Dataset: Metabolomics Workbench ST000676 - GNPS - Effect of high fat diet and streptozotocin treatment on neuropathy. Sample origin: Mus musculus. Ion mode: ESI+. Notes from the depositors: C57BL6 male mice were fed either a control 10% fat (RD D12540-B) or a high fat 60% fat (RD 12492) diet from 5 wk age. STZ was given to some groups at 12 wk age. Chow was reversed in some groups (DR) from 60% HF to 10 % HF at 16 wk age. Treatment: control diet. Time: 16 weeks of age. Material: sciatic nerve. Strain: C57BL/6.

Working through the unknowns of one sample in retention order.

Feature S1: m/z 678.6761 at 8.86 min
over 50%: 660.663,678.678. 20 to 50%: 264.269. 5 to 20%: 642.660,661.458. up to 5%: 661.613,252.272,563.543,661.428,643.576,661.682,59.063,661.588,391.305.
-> Formula candidates: C44H88NO3+, score 0.85. Top candidate: [M+H]+ of C44H87NO3. Assuming C44H88NO3+: main product ions: 660.663 C44H86NO2+, 264.269 C18H34N+.

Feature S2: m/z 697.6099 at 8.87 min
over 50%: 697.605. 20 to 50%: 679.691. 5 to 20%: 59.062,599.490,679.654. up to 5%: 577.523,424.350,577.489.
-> Tentative composition C41H81N2O6+. Another ion of the same compound would help confirm this.

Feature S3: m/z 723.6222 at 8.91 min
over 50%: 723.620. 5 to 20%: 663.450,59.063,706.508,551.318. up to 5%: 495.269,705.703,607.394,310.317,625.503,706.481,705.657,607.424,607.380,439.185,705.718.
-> Tentative composition C43H83N2O6+. Another ion of the same compound would help confirm this.

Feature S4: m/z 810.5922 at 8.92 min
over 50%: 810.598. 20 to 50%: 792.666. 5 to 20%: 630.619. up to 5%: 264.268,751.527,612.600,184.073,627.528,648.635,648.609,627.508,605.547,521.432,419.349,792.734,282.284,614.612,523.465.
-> Tentative composition C44H86NNaO8P+.

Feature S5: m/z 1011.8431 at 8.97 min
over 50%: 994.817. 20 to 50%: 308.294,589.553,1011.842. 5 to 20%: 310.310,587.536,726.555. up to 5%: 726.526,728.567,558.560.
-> Likely formula C59H112NO8P ([M+NH4]+, ion C59H116N2O8P+). Estimated probability 0.74.
Assigned peaks: m/z 308.294 C20H38NO+; m/z 310.310 C20H40NO+; m/z 994.817 C59H113NO8P+ loss of NH3; m/z 1011.842 C59H116N2O8P+ (precursor)
Possible structures for C59H112NO8P [M+NH4]+ (probability): CCCCCC=CCC=CCCCCCCCC(=O)OC(COCCCCCCCCCCCCCCCCCC)COP(=O)(O)OCCNC(=O)CCCCCCCC=CCCCCCCCC, p=0.27; other, p=0.73

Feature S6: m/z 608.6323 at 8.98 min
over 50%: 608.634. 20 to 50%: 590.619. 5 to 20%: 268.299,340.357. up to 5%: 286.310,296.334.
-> Likely formula C40H81NO2 ([M+H]+, ion C40H82NO2+). Class: Fatty Acyls. Estimated probability 1.00.
Assigned peaks: m/z 268.299 C18H38N+; m/z 286.310 C18H40NO+; m/z 340.357 C22H46NO+; m/z 608.634 C40H82NO2+ (precursor)
Possible structures for C40H81NO2 [M+H]+ (probability): N-[(2S,3R)-3-hydroxyoctadecan-2-yl]docosanamide, CCCCCCCCCCCCCCCCCCCCCC(=O)NC(C)C(O)CCCCCCCCCCCCCCC, p=0.30; CCCCCCCCCCCCCCCCCCCCCC(=O)NC(CO)CCCCCCCCCCCCCCCC (in silico), p=0.05; other, p=0.65

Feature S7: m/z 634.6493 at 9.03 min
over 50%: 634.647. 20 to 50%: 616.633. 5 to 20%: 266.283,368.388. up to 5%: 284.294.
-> The ion is C42H84NO2+. Estimated probability 1.00.
Assigned peaks: m/z 266.283 C18H36N+; m/z 284.294 C18H38NO+; m/z 368.388 C24H50NO+; m/z 634.647 C42H84NO2+ (precursor)

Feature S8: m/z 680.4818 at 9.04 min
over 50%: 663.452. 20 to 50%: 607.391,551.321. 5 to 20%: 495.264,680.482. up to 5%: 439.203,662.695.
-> [M+NH4]+ of C42H63O4P; best candidate, uncertain: Tris(2,4-di-tert-butylphenyl)phosphate, CC(C)(C)c1ccc(OP(=O)(Oc2ccc(C(C)(C)C)cc2C(C)(C)C)Oc2ccc(C(C)(C)C)cc2C(C)(C)C)c(C(C)(C)C)c1. Estimated probability 0.61.
Assigned peaks: m/z 439.203 C26H32O4P+; m/z 495.264 C30H40O4P+; m/z 607.391 C38H56O4P+ loss of C4H11N; m/z 663.452 C42H64O4P+ loss of NH3; m/z 680.482 C42H67NO4P+ (precursor)
Possible structures for C42H63O4P [M+NH4]+ (probability): Tris(2,4-di-tert-butylphenyl)phosphate, CC(C)(C)c1ccc(OP(=O)(Oc2ccc(C(C)(C)C)cc2C(C)(C)C)Oc2ccc(C(C)(C)C)cc2C(C)(C)C)c(C(C)(C)C)c1, p=0.61; tris(3,5-ditert-butylphenyl) phosphate, CC(C)(C)c1cc(OP(=O)(Oc2cc(C(C)(C)C)cc(C(C)(C)C)c2)Oc2cc(C(C)(C)C)cc(C(C)(C)C)c2)cc(C(C)(C)C)c1, p=0.04; other, p=0.35

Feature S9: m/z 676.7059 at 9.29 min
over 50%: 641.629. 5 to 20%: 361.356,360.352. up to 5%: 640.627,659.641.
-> Likely inorganic or metal-containing ion. Estimated probability 0.80.

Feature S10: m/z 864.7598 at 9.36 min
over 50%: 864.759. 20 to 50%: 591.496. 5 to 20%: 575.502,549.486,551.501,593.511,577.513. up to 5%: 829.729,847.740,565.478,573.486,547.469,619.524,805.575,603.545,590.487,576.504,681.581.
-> Tentative composition C53H102NO7+.
Assigned peaks: m/z 549.486 C35H65O4+; m/z 551.501 C35H67O4+; m/z 575.502 C37H67O4+; m/z 591.496 C37H67O5+; m/z 593.511 C37H69O5+; m/z 829.729 C53H97O6+ loss of H2O + NH3; m/z 847.740 C53H99O7+ loss of NH3; m/z 864.759 C53H102NO7+ (precursor)

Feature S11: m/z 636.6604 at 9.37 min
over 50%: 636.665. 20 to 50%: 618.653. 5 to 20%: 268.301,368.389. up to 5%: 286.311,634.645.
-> Tentatively N-[(2S,3R)-3-hydroxyoctadecan-2-yl]tetracosanamide, CCCCCCCCCCCCCCCCCCCCCCCC(=O)NC(C)C(O)CCCCCCCCCCCCCCC or a related isomer (C42H85NO2, [M+H]+). Estimated probability 0.53.
Assigned peaks: m/z 268.301 C18H38N+; m/z 286.311 C18H40NO+; m/z 368.389 C24H50NO+; m/z 618.653 C42H84NO+ loss of H2O; m/z 636.665 C42H86NO2+ (precursor)
Possible structures for C42H85NO2 [M+H]+ (probability): N-[(2S,3R)-3-hydroxyoctadecan-2-yl]tetracosanamide, CCCCCCCCCCCCCCCCCCCCCCCC(=O)NC(C)C(O)CCCCCCCCCCCCCCC, p=0.53; N-(1-hydroxyoctadecan-2-yl)tetracosanamide, CCCCCCCCCCCCCCCCCCCCCCCC(=O)NC(CO)CCCCCCCCCCCCCCCC, p=0.05; other, p=0.42

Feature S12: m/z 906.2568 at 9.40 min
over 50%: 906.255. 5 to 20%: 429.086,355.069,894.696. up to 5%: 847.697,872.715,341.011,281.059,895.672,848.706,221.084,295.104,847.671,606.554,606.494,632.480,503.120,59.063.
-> Likely siloxane background ion. A better scan would help confirm this. Estimated probability 0.93.

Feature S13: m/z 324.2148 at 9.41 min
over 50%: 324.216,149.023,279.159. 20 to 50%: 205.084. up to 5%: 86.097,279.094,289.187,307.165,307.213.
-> The ion is C18H30NO4+. A better scan would help confirm this. Estimated probability 0.92.
Assigned peaks: m/z 86.097 C5H12N+; m/z 149.023 C8H5O3+; m/z 279.159 C16H23O4+ loss of C2H7N; m/z 324.216 C18H30NO4+ (precursor)

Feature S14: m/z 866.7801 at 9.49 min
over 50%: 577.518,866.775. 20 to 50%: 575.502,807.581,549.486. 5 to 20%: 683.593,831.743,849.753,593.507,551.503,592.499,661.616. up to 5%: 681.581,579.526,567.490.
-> Tentative composition C53H104NO7+.
Assigned peaks: m/z 549.486 C35H65O4+; m/z 551.503 C35H67O4+; m/z 577.518 C37H69O4+; m/z 661.616 C43H81O4+; m/z 831.743 C53H99O6+ loss of H2O + NH3; m/z 849.753 C53H101O7+ loss of NH3; m/z 866.775 C53H104NO7+ (precursor)

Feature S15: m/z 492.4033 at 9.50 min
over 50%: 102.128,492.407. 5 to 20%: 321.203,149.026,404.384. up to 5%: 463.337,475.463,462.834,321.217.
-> Tentative composition C30H54NO4+. A better scan would help confirm this. Estimated probability 0.80.

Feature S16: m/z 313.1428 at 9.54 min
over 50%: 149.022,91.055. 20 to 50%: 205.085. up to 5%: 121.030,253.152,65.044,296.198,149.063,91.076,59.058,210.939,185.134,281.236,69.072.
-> [M+H]+ of C19H20O4; probably Benzyl butyl phthalate, CCCCOC(=O)c1ccccc1C(=O)OCc1ccccc1 or a near isomer. Estimated probability 0.72.
Assigned peaks: m/z 91.055 C7H7+; m/z 149.022 C8H5O3+; m/z 205.085 C12H13O3+
Possible structures for C19H20O4 [M+H]+ (probability): Benzyl butyl phthalate, CCCCOC(=O)c1ccccc1C(=O)OCc1ccccc1, p=0.72; other, p=0.28

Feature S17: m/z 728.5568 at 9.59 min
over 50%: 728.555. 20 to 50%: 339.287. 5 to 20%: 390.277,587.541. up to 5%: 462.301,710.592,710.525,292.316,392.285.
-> The ion is C41H79NO7P+. A better scan would help confirm this.

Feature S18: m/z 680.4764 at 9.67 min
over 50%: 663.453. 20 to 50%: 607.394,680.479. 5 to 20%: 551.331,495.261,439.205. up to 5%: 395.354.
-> [M+NH4]+ of C42H63O4P; best candidate, uncertain: Tris(2,4-di-tert-butylphenyl)phosphate, CC(C)(C)c1ccc(OP(=O)(Oc2ccc(C(C)(C)C)cc2C(C)(C)C)Oc2ccc(C(C)(C)C)cc2C(C)(C)C)c(C(C)(C)C)c1. Estimated probability 0.61.
Assigned peaks: m/z 439.205 C26H32O4P+; m/z 551.331 C34H48O4P+; m/z 607.394 C38H56O4P+ loss of C4H11N; m/z 663.453 C42H64O4P+ loss of NH3; m/z 680.479 C42H67NO4P+ (precursor)
Possible structures for C42H63O4P [M+NH4]+ (probability): Tris(2,4-di-tert-butylphenyl)phosphate, CC(C)(C)c1ccc(OP(=O)(Oc2ccc(C(C)(C)C)cc2C(C)(C)C)Oc2ccc(C(C)(C)C)cc2C(C)(C)C)c(C(C)(C)C)c1, p=0.61; tris(3,5-ditert-butylphenyl) phosphate, CC(C)(C)c1cc(OP(=O)(Oc2cc(C(C)(C)C)cc(C(C)(C)C)c2)Oc2cc(C(C)(C)C)cc(C(C)(C)C)c2)cc(C(C)(C)C)c1, p=0.04; other, p=0.35

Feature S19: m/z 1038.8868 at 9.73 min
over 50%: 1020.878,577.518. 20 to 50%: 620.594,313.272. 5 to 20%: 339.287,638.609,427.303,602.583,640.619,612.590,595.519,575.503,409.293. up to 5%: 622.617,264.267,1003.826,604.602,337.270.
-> Likely formula C62H119NO10 ([M+H]+, ion C62H120NO10+). Estimated probability 0.94.
Assigned peaks: m/z 313.272 C19H37O3+; m/z 409.293 C24H41O5+; m/z 575.503 C37H67O4+; m/z 577.518 C37H69O4+; m/z 612.590 C38H78NO4+; m/z 620.594 C40H78NO3+; m/z 638.609 C40H80NO4+; m/z 1020.878 C62H118NO9+ loss of H2O
Possible structures for C62H119NO10 [M+H]+ (probability): CCCCCCCCCCCCCC=CC(O)C(COC1OC(CO)C(O)C(O)C1OC(=O)CCCCCCCCCCCCCCC)NC(=O)C(O)CCCCCCCCCCCCCCCCCCCC, p=0.08; CCCCCCCCCCCC=CC(O)C(COC1OC(CO)C(O)C(O)C1OC(=O)CCCCCCCCCCCCCCC)NC(=O)C(O)CCCCCCCCCCCCCCCCCCCCCC, p=0.05; other, p=0.87

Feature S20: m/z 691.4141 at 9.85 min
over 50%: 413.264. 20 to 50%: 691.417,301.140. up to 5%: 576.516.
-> Tentative composition C40H60NaO8+. A better scan would help confirm this. Estimated probability 0.81.
Assigned peaks: m/z 301.140 C16H22NaO4+; m/z 413.264 C24H38NaO4+; m/z 691.417 C40H60NaO8+ (precursor)

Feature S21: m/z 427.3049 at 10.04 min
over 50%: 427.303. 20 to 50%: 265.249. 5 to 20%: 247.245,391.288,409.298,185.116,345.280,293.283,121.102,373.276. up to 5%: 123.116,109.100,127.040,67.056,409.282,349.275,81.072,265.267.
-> Tentative composition C24H43O6+. A better scan would help confirm this.

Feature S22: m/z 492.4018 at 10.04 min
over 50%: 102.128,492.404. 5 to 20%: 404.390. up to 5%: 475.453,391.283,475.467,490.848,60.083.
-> Tentative composition C30H54NO4+. Estimated probability 0.74.
Assigned peaks: m/z 102.128 C6H16N+; m/z 391.283 C24H39O4+; m/z 404.390 C27H50NO+ loss of C3H4O3; m/z 492.404 C30H54NO4+ (precursor)

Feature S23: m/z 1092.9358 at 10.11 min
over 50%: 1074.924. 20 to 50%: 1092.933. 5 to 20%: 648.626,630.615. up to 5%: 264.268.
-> Likely formula C66H125NO10 ([M+H]+, ion C66H126NO10+). Estimated probability 0.99.
Assigned peaks: m/z 630.615 C42H80NO2+; m/z 648.626 C42H82NO3+; m/z 1074.924 C66H124NO9+ loss of H2O; m/z 1092.933 C66H126NO10+ (precursor)
Possible structures for C66H125NO10 [M+H]+ (probability): CCCCCCC=CCCCCCCCCCC(=O)OC1C(OCC(NC(=O)C(O)CCCCCCCCCCCCCCCCCCCCCC)C(O)C=CCCCCCCCCCCCCC)OC(CO)C(O)C1O, p=0.15; other, p=0.85

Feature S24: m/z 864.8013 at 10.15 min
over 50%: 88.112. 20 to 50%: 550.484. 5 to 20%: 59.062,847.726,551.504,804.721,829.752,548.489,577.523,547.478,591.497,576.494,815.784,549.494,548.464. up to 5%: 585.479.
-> Tentative composition C54H106NO6+. Estimated probability 0.80.
Assigned peaks: m/z 548.489 C31H66NO6+; m/z 550.484 C34H64NO4+; m/z 551.504 C35H67O4+; m/z 804.721 C51H96O6+•

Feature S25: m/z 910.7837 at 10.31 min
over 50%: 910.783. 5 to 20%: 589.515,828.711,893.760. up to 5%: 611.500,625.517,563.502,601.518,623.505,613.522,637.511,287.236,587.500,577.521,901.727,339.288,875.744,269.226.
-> The ion is C58H104NO6+. Class: Glycerolipids. Estimated probability 0.98.
Assigned peaks: m/z 269.226 C20H29+; m/z 287.236 C20H31O+; m/z 339.288 C21H39O3+; m/z 563.502 C36H67O4+; m/z 587.500 C38H67O4+; m/z 601.518 C39H69O4+; m/z 611.500 C40H67O4+; m/z 613.522 C40H69O4+; m/z 623.505 C41H67O4+; m/z 625.517 C41H69O4+; m/z 828.711 C52H94NO6+ loss of C6H10; m/z 875.744 C58H99O5+ loss of H2O + NH3; m/z 893.760 C58H101O6+ loss of NH3; m/z 910.783 C58H104NO6+ (precursor)
